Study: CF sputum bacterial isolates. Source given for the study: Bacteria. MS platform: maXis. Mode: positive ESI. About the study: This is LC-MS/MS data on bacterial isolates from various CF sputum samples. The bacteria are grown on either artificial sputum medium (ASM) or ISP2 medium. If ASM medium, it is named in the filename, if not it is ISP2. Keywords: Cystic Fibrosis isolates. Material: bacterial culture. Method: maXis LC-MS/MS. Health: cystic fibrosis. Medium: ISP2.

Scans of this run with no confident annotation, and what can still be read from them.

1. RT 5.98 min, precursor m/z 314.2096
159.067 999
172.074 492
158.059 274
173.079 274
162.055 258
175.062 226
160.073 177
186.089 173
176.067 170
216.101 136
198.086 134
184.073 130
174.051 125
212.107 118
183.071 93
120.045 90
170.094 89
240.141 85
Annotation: C20H28NO2+; most likely C20H27NO2 as [M+H]+. No structure assigned.

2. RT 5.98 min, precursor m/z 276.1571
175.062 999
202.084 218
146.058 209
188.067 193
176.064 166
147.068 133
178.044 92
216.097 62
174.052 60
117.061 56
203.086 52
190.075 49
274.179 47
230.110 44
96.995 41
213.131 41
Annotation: Ion formula probably C16H22NO3+. Confidence 0.57.
Peak formulas, by exact mass: 147.068 C9H9NO+•

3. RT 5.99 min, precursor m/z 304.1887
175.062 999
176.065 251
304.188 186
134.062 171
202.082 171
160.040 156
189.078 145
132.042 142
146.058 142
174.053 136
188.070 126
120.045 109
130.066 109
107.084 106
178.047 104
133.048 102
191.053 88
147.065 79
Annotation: Ion formula probably C18H26NO3+.

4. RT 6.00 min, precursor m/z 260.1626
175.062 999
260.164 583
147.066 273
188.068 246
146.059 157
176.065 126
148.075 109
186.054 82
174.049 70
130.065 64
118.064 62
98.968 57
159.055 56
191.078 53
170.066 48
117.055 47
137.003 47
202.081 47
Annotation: C16H22NO2+; most likely C16H21NO2 as [M+H]+. No structure assigned. Likely class: Quinolines and derivatives. Confidence 0.82.
Chance of each structure for C16H21NO2 [M+H]+: 2-heptyl-3-hydroxy-4(1H)-Quinolone, CCCCCCCc1nc2ccccc2c(O)c1O 0.21; none of these 0.79
Peak formulas, by exact mass: 260.164 C16H22NO2+ (precursor); 148.075 C9H10NO+ loss of C7H12O; 130.065 C9H8N+ loss of C7H14O2

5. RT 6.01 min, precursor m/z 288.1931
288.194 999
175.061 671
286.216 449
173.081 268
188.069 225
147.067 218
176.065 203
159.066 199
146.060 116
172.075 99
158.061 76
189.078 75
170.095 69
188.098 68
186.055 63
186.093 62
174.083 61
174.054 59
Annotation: Composition C18H26NO2+; not identified further.

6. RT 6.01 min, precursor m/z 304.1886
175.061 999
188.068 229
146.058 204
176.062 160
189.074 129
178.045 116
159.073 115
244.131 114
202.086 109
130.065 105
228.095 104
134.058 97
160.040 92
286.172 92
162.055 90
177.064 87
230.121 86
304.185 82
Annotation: Ion formula probably C18H26NO3+. Some main peaks are unassigned, so the spectrum may be mixed.

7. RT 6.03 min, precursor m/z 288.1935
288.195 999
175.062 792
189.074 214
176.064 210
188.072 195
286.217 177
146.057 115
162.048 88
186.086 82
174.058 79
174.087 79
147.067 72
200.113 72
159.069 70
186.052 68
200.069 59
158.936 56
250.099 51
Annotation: Ion formula probably C18H26NO2+.

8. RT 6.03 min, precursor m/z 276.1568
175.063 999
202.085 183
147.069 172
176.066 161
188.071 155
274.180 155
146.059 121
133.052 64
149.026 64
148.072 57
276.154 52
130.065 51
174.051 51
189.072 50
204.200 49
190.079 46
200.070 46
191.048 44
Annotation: Ion formula probably C16H22NO3+. Confidence 0.62.
Chance of each structure for C16H21NO3 [M+H]+: 3-hydroxy-2-(7-hydroxyheptyl)-1H-quinolin-4-one, OCCCCCCCc1nc2ccccc2c(O)c1O (in silico) 0.11; none of these 0.89
Peak formulas, by exact mass: 147.069 C9H9NO+•; 130.065 C9H8N+ loss of C7H14O3

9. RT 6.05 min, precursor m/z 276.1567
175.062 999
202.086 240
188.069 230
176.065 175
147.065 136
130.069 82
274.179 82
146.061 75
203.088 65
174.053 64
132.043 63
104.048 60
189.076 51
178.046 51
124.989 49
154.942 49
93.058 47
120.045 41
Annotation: Ion formula probably C16H22NO3+. Confidence 0.55.
Peak formulas, by exact mass: 202.086 C12H12NO2+ loss of C4H10O; 132.043 C8H6NO+ loss of C8H16O2; 120.045 C7H6NO+ loss of C9H16O2

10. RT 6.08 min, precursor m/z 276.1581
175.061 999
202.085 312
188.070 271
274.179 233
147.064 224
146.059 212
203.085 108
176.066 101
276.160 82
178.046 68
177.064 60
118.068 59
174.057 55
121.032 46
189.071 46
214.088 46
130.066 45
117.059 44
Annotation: C16H22NO3+; most likely C16H21NO3 as [M+H]+. No structure assigned.

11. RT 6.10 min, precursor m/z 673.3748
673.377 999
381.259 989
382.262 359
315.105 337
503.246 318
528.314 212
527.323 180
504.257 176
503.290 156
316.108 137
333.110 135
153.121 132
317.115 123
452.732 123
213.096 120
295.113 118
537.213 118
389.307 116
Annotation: Ion formula probably C32H58NaO13+.

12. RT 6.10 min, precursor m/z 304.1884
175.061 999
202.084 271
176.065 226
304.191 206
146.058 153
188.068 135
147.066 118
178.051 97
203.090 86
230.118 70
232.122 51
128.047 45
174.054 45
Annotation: Ion formula probably C18H26NO3+.

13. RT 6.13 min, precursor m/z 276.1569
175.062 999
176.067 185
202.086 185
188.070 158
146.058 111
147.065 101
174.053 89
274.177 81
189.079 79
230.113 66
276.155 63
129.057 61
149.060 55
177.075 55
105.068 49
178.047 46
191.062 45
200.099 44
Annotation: C16H22NO3+; most likely C16H21NO3 as [M+H]+. No structure assigned. Confidence 0.74.
Peak formulas, by exact mass: 202.086 C12H12NO2+ loss of C4H10O; 149.060 C9H9O2+ loss of C7H13NO

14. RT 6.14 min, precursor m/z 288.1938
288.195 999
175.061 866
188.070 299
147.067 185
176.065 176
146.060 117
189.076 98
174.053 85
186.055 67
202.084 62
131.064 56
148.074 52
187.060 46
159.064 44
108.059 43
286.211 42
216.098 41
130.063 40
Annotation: Composition C18H26NO2+; not identified further.

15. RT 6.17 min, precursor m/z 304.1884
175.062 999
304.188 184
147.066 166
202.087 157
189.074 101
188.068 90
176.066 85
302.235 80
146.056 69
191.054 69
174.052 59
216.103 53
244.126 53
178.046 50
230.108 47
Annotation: Ion formula probably C18H26NO3+. Confidence 0.81.
Peak formulas, by exact mass: 304.188 C18H26NO3+ (precursor); 202.087 C12H12NO2+ loss of C6H14O

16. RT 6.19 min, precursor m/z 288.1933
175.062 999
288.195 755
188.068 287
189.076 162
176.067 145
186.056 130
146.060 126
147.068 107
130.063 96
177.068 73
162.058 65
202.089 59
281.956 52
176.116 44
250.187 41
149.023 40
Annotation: Ion formula probably C18H26NO2+. Likely class: Quinolines and derivatives. Confidence 0.81.
Peak formulas, by exact mass: 288.195 C18H26NO2+ (precursor); 147.068 C9H9NO+•; 146.060 C9H8NO+ loss of C9H18O

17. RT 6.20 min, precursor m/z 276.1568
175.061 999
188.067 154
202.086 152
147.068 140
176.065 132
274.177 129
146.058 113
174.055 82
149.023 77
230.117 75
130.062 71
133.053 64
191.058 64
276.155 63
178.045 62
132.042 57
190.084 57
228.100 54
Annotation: Ion formula probably C16H22NO3+.

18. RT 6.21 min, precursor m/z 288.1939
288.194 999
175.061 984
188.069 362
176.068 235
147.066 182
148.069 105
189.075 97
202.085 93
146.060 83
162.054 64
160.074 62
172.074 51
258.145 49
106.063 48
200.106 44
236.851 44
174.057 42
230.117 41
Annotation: Composition C18H26NO2+; not identified further.

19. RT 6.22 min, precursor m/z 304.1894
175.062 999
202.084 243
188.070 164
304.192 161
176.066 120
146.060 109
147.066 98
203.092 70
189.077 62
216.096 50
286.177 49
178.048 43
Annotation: Ion formula probably C18H26NO3+. Confidence 0.78.
Peak formulas, by exact mass: 304.192 C18H26NO3+ (precursor); 146.060 C9H8NO+ loss of C9H18O2

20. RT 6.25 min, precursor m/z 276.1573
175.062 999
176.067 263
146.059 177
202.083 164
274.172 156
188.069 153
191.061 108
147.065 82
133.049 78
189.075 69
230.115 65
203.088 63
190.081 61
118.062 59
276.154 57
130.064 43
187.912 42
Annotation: Composition C16H22NO3+; not identified further. A better scan would help confirm this.

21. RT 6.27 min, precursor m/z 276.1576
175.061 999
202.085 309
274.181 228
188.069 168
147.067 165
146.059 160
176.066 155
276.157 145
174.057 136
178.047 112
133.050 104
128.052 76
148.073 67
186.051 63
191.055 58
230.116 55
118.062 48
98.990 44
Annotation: C16H22NO3+; most likely C16H21NO3 as [M+H]+. No structure assigned. Some main peaks are unassigned, so the spectrum may be mixed.

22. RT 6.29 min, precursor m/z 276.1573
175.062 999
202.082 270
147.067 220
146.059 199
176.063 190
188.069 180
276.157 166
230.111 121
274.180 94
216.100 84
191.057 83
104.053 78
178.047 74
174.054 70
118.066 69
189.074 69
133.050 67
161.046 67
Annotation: Ion formula probably C16H22NO3+. Confidence 0.64.
Peak formulas, by exact mass: 276.157 C16H22NO3+ (precursor); 174.054 C10H8NO2+ loss of C6H14O; 147.067 C9H9NO+•; 118.066 C8H8N+ loss of C8H14O3

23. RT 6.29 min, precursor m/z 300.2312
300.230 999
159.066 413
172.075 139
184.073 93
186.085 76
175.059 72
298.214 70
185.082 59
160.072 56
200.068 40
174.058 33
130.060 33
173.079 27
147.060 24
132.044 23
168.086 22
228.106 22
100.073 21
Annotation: Composition C20H30NO+; not identified further.

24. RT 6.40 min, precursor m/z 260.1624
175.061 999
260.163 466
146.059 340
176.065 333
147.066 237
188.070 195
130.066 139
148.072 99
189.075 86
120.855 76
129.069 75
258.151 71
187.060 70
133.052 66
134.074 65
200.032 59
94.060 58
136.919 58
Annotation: C16H22NO2+; most likely C16H21NO2 as [M+H]+. No structure assigned. Some main peaks are unassigned, so the spectrum may be mixed.

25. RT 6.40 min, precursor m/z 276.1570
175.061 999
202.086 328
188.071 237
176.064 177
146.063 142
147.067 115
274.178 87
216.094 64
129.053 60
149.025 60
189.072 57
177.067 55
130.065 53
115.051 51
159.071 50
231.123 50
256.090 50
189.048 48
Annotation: Ion formula probably C16H22NO3+. Some main peaks are unassigned, so the spectrum may be mixed.
